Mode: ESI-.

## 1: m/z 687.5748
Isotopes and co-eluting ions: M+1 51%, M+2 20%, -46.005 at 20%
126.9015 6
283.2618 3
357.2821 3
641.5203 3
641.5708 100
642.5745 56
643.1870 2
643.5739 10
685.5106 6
Likely inorganic or metal-containing ion. Confidence 0.80. Retention 11.0 min.

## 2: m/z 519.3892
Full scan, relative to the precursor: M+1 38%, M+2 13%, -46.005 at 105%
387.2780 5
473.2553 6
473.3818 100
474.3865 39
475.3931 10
Ion formula probably C28H55O8-. A better scan would help confirm this. Retention 11.0 min.

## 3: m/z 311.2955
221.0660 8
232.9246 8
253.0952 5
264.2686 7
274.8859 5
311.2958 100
Ion formula probably C20H39O2-. Retention 11.1 min.

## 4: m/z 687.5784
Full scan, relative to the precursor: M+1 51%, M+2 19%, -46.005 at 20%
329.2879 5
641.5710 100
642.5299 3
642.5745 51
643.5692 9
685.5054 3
Likely inorganic or metal-containing ion. Confidence 0.80. Retention 11.1 min.

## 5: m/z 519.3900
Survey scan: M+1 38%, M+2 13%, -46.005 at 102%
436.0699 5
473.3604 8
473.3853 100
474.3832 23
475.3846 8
Ion formula probably C28H55O8-. A better scan would help confirm this. Confidence 0.80. Retention 11.1 min.
Peak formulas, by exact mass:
  473.3853 = C27H53O6-

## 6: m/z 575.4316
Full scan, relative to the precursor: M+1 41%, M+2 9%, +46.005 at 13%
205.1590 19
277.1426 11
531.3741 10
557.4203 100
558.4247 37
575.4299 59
C35H59O6-; most likely C35H60O6 as [M-H]-. No structure assigned. A better scan would help confirm this. Confidence 0.71. Retention 11.1 min.
Peak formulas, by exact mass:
  205.1590 = C14H21O-
  557.4203 = C35H57O5-
  575.4299 = precursor
Chance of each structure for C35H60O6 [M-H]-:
  Daucosterol, CCC(CCC(C)C1CCC2C3CC=C4CC(OC5OC(CO)C(O)C(O)C5O)CCC4(C)C3CCC12C)C(C)C 0.30
  not listed 0.70

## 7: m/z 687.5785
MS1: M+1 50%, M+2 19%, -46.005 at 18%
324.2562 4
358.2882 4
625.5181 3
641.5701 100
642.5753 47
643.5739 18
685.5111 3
Likely inorganic or metal-containing ion. Confidence 0.80. Retention 11.1 min.

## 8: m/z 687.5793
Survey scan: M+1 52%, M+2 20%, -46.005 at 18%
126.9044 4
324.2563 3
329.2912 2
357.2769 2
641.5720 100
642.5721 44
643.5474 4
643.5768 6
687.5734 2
Likely inorganic or metal-containing ion. Confidence 0.80. Retention 11.1 min.

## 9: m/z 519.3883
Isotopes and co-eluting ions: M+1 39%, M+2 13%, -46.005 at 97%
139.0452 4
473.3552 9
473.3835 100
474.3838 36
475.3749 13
Ion formula probably C28H55O8-. A better scan would help confirm this. Confidence 0.80. Retention 11.1 min.
Peak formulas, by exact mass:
  473.3835 = C27H53O6-

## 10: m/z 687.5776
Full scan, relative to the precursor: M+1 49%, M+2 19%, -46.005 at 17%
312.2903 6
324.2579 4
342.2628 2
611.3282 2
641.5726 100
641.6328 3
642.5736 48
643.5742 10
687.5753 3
Likely inorganic or metal-containing ion. Confidence 0.80. Retention 11.1 min.

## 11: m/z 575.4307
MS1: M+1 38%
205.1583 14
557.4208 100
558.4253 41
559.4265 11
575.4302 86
Composition C35H59O6-; not identified further. A better scan would help confirm this. Confidence 0.94. Retention 11.1 min.
Peak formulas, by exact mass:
  557.4208 = C35H57O5-
  575.4302 = precursor

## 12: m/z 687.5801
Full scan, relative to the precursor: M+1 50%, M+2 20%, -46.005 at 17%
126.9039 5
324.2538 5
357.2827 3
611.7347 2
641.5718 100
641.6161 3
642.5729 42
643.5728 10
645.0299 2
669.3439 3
Likely inorganic or metal-containing ion. Confidence 0.80. Retention 11.2 min.

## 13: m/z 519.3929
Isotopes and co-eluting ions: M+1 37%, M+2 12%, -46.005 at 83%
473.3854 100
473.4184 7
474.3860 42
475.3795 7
Ion formula probably C28H55O8-. A better scan would help confirm this. Confidence 0.80. Retention 11.2 min.
Peak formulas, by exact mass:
  473.3854 = C27H53O6-

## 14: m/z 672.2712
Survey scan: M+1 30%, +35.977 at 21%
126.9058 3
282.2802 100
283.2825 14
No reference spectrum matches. Candidate ion formulas, none certain: C27H46NO18- (score 0.21, explains 59%). Retention 11.3 min.

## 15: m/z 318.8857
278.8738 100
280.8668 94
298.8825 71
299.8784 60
Likely inorganic or metal-containing ion. A better scan would help confirm this. Confidence 0.78. Retention 11.6 min.

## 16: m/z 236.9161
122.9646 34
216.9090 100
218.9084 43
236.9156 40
Likely inorganic or metal-containing ion. A better scan would help confirm this. Confidence 0.78. Retention 11.8 min.

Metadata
Species: Asparagopsis taxiformis
Acquired on: Bruker timsTOF
Run details: material: gametophyte thalli; sampling year: 2021; time: Summer; month: 8; temp: 29; sample source: sample
Study: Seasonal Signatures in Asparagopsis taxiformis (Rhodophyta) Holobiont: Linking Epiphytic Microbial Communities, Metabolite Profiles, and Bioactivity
